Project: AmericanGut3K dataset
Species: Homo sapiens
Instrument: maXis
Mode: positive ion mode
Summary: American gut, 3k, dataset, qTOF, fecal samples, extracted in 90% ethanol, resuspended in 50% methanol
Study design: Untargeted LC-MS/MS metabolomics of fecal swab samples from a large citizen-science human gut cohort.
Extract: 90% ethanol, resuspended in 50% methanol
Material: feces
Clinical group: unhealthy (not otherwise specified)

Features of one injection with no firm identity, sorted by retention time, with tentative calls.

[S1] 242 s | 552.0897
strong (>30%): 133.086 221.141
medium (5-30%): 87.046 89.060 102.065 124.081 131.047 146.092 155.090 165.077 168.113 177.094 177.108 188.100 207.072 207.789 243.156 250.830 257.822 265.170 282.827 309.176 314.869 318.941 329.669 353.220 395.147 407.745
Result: Fragments with one fitting formula: 102.065 C3H8N3O+, 89.060 C4H9O2+. Commonly read as 89.060 (polyethylene glycol unit), though other structures fit. Formula: undetermined. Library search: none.

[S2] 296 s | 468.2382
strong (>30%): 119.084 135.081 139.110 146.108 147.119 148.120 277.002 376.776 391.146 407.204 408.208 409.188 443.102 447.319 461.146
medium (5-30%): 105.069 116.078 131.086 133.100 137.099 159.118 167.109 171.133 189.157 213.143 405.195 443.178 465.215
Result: Fragments with one fitting formula: 135.081 C9H11O+, 131.086 C10H11+, 105.069 C8H9+. Formula: undetermined. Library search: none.

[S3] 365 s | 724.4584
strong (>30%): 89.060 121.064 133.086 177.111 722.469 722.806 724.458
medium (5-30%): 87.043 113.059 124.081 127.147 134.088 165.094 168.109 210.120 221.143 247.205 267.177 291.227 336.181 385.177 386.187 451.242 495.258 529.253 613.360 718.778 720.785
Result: Fragments with one fitting formula: 127.147 C9H19+, 89.060 C4H9O2+, 87.043 C4H7O2+. Commonly read as 89.060 (polyethylene glycol unit), though other structures fit. Formula: undetermined. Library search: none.

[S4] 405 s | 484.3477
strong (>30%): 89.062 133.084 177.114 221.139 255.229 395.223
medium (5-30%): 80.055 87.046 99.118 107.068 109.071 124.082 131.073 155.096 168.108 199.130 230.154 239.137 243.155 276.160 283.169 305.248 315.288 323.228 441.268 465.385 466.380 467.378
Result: Formula: undetermined. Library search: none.
